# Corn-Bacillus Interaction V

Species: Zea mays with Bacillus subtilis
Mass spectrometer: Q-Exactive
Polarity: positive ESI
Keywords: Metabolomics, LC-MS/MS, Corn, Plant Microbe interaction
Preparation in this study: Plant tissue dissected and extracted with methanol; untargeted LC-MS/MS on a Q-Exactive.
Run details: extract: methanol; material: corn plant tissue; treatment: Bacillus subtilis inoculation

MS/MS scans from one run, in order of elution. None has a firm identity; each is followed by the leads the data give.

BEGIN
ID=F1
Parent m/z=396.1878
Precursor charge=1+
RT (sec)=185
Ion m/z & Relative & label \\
235.134 & 24 & C14H19O3+ \\
231.050 & 21 &  \\
159.029 & 31 & C6H7O5+ \\
145.051 & 45 &  \\
127.039 & 100 & C6H7O3+ \\
109.028 & 36 & C6H5O2+ \\
108.045 & 18 &  \\
105.019 & 55 &  \\
99.044 & 25 & C5H7O2+ \\
97.029 & 60 & C5H5O2+ \\
87.008 & 29 & C3H3O3+ \\
85.029 & 83 & C4H5O2+ \\
81.071 & 10 & C6H9+ \\
81.034 & 19 & C5H5O+ \\
END
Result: Ion formula probably C16H30NO10+. Estimated probability 0.80.

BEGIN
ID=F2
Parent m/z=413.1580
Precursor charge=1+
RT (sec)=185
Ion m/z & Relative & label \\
413.158 & 100 & precursor \\
283.064 & 2 &  \\
253.141 & 14 &  \\
217.125 & 4 &  \\
203.068 & 4 & C10H12NaO3+ \\
202.060 & 24 & C10H11NaO3+• \\
167.072 & 2 &  \\
132.090 & 2 &  \\
131.086 & 27 & C10H11+ \\
127.039 & 7 & C6H7O3+ \\
109.030 & 5 &  \\
105.019 & 2 & C3H5O4+ \\
89.061 & 4 & C4H9O2+ \\
85.029 & 6 & C4H5O2+ \\
END
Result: Ion formula probably C21H26NaO7+. Estimated probability 0.69.

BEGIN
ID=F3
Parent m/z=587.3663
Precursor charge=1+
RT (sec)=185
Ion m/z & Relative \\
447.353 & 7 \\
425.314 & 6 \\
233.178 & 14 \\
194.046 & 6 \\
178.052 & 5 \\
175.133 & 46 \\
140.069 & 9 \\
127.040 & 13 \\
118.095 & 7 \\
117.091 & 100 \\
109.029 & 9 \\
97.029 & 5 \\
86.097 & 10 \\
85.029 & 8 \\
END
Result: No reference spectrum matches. Formula: undetermined. Low-mass fragments fit 117.091 C6H13O2+, 109.029 C6H5O2+, 97.029 C5H5O2+, 86.097 C5H12N+, 85.029 C4H5O2+.

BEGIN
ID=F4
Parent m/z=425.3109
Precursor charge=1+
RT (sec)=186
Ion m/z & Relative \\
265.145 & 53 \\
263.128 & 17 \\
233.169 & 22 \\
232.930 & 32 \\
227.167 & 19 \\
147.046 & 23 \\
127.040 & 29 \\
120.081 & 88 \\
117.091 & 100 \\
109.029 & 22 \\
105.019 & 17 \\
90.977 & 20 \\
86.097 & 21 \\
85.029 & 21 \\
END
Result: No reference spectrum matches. Formula: undetermined. Low-mass fragments fit 127.040 C6H7O3+, 120.081 C8H10N+, 117.091 C6H13O2+, 105.019 C3H5O4+. Possible markers: 120.081 (phenylalanine immonium).

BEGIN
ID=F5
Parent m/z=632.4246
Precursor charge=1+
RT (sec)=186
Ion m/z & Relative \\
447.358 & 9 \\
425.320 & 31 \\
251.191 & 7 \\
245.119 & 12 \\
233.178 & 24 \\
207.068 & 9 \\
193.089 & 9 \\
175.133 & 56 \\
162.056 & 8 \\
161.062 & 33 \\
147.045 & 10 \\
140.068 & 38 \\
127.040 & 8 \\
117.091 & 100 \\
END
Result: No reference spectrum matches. Formula: undetermined. Low-mass fragments fit 117.091 C6H13O2+.

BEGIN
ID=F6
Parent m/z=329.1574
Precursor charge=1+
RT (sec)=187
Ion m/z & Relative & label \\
329.157 & 100 & precursor \\
250.097 & 5 &  \\
207.126 & 3 &  \\
186.046 & 5 &  \\
185.042 & 53 & C6H10NaO5+ \\
167.104 & 5 & C8H16NaO2+ \\
124.088 & 2 &  \\
END
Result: Likely formula C14H26O7 ([M+Na]+, ion C14H26NaO7+). Estimated probability 0.90.

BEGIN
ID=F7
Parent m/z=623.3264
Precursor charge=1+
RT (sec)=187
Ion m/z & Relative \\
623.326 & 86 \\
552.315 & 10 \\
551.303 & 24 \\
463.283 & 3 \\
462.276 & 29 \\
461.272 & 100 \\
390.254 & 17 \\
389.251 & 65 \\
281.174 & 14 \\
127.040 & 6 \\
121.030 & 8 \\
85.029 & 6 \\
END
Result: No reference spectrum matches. Formula: undetermined. Mass differences fit C6H10O5 to 461.272. Low-mass fragments fit 85.029 C4H5O2+.

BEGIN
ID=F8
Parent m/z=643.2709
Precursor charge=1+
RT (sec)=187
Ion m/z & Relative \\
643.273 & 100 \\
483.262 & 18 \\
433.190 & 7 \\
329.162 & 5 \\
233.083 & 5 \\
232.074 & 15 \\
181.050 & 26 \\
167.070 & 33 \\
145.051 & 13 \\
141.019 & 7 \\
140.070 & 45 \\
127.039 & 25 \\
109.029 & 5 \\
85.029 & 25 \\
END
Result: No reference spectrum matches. Formula: undetermined. Low-mass fragments fit 127.039 C6H7O3+.

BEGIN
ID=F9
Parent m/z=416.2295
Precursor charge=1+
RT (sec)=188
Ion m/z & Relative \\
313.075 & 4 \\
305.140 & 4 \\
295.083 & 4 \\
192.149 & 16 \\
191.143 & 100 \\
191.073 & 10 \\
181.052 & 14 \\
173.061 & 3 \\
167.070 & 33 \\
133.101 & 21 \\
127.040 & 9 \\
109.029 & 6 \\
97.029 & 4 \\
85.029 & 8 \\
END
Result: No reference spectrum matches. Formula: undetermined. Low-mass fragments fit 133.101 C10H13+, 109.029 C6H5O2+, 85.029 C4H5O2+.

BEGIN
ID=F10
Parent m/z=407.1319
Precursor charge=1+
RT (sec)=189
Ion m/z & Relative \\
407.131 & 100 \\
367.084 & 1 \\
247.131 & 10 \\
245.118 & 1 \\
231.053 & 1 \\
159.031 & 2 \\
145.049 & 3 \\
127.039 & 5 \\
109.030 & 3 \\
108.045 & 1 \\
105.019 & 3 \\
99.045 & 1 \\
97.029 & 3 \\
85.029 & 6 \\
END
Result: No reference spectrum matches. Formula: undetermined. Low-mass fragments fit 108.045 C6H6NO+, 85.029 C4H5O2+.

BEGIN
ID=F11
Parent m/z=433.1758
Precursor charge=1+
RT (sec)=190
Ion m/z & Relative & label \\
433.175 & 100 & precursor \\
403.147 & 15 &  \\
271.135 & 6 & C20H17N+• \\
249.079 & 5 & C16H11NO2+• \\
222.088 & 4 &  \\
221.084 & 16 & C15H11NO+• \\
181.050 & 35 & C9H9O4+ \\
177.057 & 4 & C13H7N+• \\
167.073 & 15 & C12H9N+• \\
127.040 & 15 &  \\
109.029 & 8 & C6H5O2+ \\
86.097 & 4 & C5H12N+ \\
85.029 & 7 & C4H5O2+ \\
84.045 & 6 & C4H6NO+ \\
END
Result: Ion formula probably C25H25N2O5+. Estimated probability 0.61.
Possible structures for C25H24N2O5 [M+H]+ (probability): COc1cc(OC)c2c(c1)OC1(CCN(C(=O)C(C#N)=Cc3ccccc3)CC1)CC2=O 0.16 | COc1ccccc1OCCN1CC(COc2cccc3[nH]c4ccccc4c23)OC1=O 0.09 | none of these 0.75

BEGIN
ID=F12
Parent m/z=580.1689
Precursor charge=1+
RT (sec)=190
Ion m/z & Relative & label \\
351.108 & 5 & C17H19O8+ \\
208.069 & 13 &  \\
207.065 & 100 & C11H11O4+ \\
207.038 & 3 &  \\
194.045 & 11 & C9H8NO4+ \\
177.055 & 4 & C10H9O3+ \\
176.043 & 5 &  \\
175.039 & 42 & C10H7O3+ \\
147.044 & 12 & C9H7O2+ \\
140.068 & 60 &  \\
119.049 & 8 & C8H7O+ \\
END
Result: Ion formula probably C26H30NO14+. Estimated probability 0.51.

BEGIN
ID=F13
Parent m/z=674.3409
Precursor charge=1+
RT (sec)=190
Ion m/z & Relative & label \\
302.223 & 15 &  \\
301.221 & 54 &  \\
255.211 & 45 & C19H27+ \\
213.130 & 7 &  \\
163.062 & 22 & C9H9NO2+• \\
159.031 & 18 & C9H5NO2+• \\
145.049 & 83 & C6H9O4+ \\
141.018 & 87 & C6H5O4+ \\
127.039 & 60 & C6H7O3+ \\
121.030 & 15 &  \\
119.086 & 7 & C9H11+ \\
109.029 & 19 &  \\
97.028 & 36 & C5H5O2+ \\
85.029 & 100 & C4H5O2+ \\
END
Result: Ion formula probably C32H52NO14+. Estimated probability 0.87.

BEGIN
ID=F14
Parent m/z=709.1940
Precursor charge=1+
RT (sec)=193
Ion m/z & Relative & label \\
709.195 & 100 & precursor \\
404.104 & 5 &  \\
403.100 & 24 & C18H20NaO9+ \\
329.084 & 15 & C12H18NaO9+ \\
259.058 & 7 & C12H12NaO5+ \\
209.042 & 4 & C8H10NaO5+ \\
207.066 & 4 & C11H11O4+ \\
199.037 & 19 & C10H8NaO3+ \\
194.045 & 23 &  \\
177.055 & 28 & C10H9O3+ \\
167.032 & 17 & C6H8NaO4+ \\
145.029 & 5 & C9H5O2+ \\
127.039 & 8 & C6H7O3+ \\
109.029 & 4 & C6H5O2+ \\
END
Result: Likely formula C30H38O18 ([M+Na]+, ion C30H38NaO18+). Likely class: Carboxylic acids and derivatives. A better scan would help confirm this. Estimated probability 0.86.

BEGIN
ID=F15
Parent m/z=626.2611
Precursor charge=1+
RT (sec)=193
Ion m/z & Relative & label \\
369.141 & 9 & C14H25O11+ \\
360.170 & 8 &  \\
210.085 & 16 &  \\
209.081 & 100 & C11H13O4+ \\
181.089 & 34 & C13H11N+• \\
177.055 & 46 & C10H9O3+ \\
153.093 & 18 &  \\
149.060 & 45 & C9H9O2+ \\
147.044 & 22 & C9H7O2+ \\
127.041 & 9 &  \\
125.061 & 11 &  \\
121.066 & 20 &  \\
106.042 & 8 &  \\
93.035 & 13 &  \\
END
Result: Ion formula probably C33H40NO11+. Estimated probability 0.75.

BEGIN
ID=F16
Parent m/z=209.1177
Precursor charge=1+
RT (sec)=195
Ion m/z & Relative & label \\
209.117 & 58 & precursor \\
191.107 & 28 & C12H15O2+ loss of H2O \\
177.055 & 50 &  \\
167.070 & 30 & C9H11O3+ loss of C3H6 \\
163.112 & 21 & C11H15O+ loss of CH2O2 \\
149.096 & 17 & C10H13O+ loss of C2H4O2 \\
149.060 & 36 & C9H9O2+ loss of C3H8O \\
145.101 & 23 & C11H13+ loss of CH2O2 + H2O \\
143.997 & 34 &  \\
131.086 & 32 & C10H11+ loss of C2H6O3 \\
121.101 & 20 & C9H13+ loss of C3H4O3 \\
121.065 & 19 & C8H9O+ loss of C4H8O2 \\
102.970 & 24 &  \\
84.960 & 100 &  \\
END
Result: The ion is C12H17O3+. Estimated probability 0.93.

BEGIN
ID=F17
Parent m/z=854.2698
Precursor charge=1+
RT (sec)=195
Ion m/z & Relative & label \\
341.103 & 6 & C19H17O6+ \\
340.100 & 11 &  \\
323.091 & 24 & C19H15O5+ \\
259.101 & 9 &  \\
247.085 & 9 &  \\
229.071 & 30 & C10H13O6+ \\
187.060 & 20 & C8H11O5+ \\
169.052 & 13 & C11H7NO+• \\
147.045 & 7 &  \\
127.039 & 100 & C6H7O3+ \\
109.028 & 74 & C6H5O2+ \\
99.045 & 8 & C5H7O2+ \\
97.029 & 10 & C5H5O2+ \\
81.034 & 11 & C5H5O+ \\
END
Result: Ion formula probably C38H48NO21+. Estimated probability 0.51.

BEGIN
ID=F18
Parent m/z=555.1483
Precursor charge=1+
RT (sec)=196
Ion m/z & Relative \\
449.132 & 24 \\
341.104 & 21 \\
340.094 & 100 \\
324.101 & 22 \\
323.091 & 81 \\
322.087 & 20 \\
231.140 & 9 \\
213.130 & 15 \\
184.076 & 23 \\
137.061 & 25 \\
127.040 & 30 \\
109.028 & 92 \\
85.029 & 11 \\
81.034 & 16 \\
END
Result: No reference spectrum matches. Formula: undetermined. Low-mass fragments fit 109.028 C6H5O2+, 85.029 C4H5O2+, 81.034 C5H5O+.

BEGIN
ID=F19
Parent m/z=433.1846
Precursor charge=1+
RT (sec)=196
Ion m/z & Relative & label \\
433.183 & 100 & precursor \\
272.138 & 2 &  \\
271.130 & 13 & C15H20NaO3+ \\
271.102 & 1 &  \\
186.046 & 3 &  \\
185.042 & 29 & C6H10NaO5+ \\
181.052 & 2 &  \\
167.072 & 1 &  \\
127.040 & 2 & C6H7O3+ \\
89.060 & 1 & C4H9O2+ \\
84.045 & 1 &  \\
END
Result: Ion formula probably C21H30NaO8+. Estimated probability 0.51.

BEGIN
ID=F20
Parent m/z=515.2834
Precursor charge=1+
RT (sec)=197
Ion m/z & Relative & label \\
515.282 & 59 & precursor \\
354.233 & 25 &  \\
353.230 & 100 & C18H34NaO5+ \\
232.074 & 4 &  \\
177.055 & 17 & C10H9O3+ \\
145.030 & 5 &  \\
140.070 & 5 &  \\
127.041 & 4 &  \\
109.030 & 4 &  \\
85.029 & 5 & C4H5O2+ \\
END
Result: Ion formula probably C24H44NaO10+. A better scan would help confirm this. Estimated probability 0.71.

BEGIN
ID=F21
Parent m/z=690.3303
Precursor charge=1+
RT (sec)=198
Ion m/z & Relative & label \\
335.221 & 24 & C20H31O4+ \\
317.211 & 12 & C20H29O3+ \\
289.215 & 22 & C19H29O2+ \\
271.205 & 16 & C19H27O+ \\
243.210 & 30 & C18H27+ \\
175.133 & 14 & C9H19O3+ \\
163.060 & 26 & C6H11O5+ \\
159.029 & 20 & C6H7O5+ \\
145.050 & 100 & C6H9O4+ \\
141.018 & 97 & C6H5O4+ \\
127.039 & 59 & C6H7O3+ \\
117.091 & 28 & C6H13O2+ \\
97.028 & 37 & C5H5O2+ \\
85.028 & 99 & C4H5O2+ \\
END
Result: Likely formula C32H48O15 ([M+NH4]+, ion C32H52NO15+). A better scan would help confirm this. Estimated probability 0.78.

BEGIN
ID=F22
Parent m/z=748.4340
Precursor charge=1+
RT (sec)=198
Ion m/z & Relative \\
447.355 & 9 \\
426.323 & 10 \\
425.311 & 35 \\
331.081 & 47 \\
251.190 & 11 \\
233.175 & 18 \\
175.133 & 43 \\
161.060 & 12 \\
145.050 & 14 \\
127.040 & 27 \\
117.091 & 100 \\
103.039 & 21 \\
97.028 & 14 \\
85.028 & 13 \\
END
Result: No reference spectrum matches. Formula: undetermined. Low-mass fragments fit 117.091 C6H13O2+, 103.039 C4H7O3+, 97.028 C5H5O2+, 85.028 C4H5O2+.

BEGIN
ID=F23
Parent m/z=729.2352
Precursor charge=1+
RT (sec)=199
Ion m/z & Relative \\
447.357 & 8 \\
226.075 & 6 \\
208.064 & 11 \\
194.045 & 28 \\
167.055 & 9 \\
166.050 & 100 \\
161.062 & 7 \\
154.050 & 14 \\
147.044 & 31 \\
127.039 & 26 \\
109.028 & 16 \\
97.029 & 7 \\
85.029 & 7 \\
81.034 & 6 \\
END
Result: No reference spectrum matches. Formula: undetermined. Low-mass fragments fit 154.050 C7H8NO3+, 127.039 C6H7O3+, 109.028 C6H5O2+, 81.034 C5H5O+.

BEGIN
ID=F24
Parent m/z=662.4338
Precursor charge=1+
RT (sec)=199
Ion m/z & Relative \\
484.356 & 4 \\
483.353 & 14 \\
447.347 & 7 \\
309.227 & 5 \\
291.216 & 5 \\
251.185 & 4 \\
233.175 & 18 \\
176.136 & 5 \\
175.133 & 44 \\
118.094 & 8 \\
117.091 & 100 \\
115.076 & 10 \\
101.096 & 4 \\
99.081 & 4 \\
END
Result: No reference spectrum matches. Formula: undetermined. Low-mass fragments fit 117.091 C6H13O2+, 115.076 C6H11O2+.

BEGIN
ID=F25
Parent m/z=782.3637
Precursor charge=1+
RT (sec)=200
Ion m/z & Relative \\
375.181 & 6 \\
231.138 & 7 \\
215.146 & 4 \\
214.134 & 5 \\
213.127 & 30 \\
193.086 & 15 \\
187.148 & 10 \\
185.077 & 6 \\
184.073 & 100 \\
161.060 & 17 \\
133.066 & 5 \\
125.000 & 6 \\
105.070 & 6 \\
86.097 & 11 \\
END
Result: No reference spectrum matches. Formula: undetermined. Low-mass fragments fit 105.070 C8H9+, 86.097 C5H12N+.

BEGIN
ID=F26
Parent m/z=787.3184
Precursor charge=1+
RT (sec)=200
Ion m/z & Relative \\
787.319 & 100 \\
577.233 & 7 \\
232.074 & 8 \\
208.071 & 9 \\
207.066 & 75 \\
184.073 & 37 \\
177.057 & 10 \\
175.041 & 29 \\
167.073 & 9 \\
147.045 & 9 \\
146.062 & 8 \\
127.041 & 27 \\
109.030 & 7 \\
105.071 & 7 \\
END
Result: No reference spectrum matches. Formula: undetermined. Low-mass fragments fit 105.071 C8H9+.

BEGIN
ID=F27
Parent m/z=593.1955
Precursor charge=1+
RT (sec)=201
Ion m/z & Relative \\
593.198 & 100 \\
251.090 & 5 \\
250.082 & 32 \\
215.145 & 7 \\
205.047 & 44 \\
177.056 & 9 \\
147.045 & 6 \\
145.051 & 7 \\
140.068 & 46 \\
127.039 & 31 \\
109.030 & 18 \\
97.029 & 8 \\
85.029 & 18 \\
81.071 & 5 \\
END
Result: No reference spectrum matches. Formula: undetermined. Low-mass fragments fit 127.039 C6H7O3+, 97.029 C5H5O2+, 85.029 C4H5O2+.

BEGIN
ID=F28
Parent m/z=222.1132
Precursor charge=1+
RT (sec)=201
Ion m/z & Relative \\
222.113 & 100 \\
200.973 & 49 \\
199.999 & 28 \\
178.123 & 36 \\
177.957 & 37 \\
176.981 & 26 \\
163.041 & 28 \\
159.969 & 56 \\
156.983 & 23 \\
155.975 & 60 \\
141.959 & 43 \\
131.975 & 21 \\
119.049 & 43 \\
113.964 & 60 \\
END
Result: Ion formula probably C12H16NO3+. A better scan would help confirm this. Some main peaks are unassigned, so the spectrum may be mixed.

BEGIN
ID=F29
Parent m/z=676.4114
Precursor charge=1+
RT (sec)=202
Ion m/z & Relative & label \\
447.349 & 5 & C28H47O4+ \\
189.112 & 6 & C9H17O4+ \\
175.133 & 4 &  \\
145.050 & 11 & C6H9O4+ \\
141.018 & 9 & C6H5O4+ \\
132.074 & 7 &  \\
131.070 & 100 & C6H11O3+ \\
127.039 & 8 & C6H7O3+ \\
117.091 & 10 & C6H13O2+ \\
103.075 & 12 & C5H11O2+ \\
97.029 & 4 & C5H5O2+ \\
85.029 & 12 & C4H5O2+ \\
END
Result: Ion formula probably C30H62NO15+. Estimated probability 0.63.
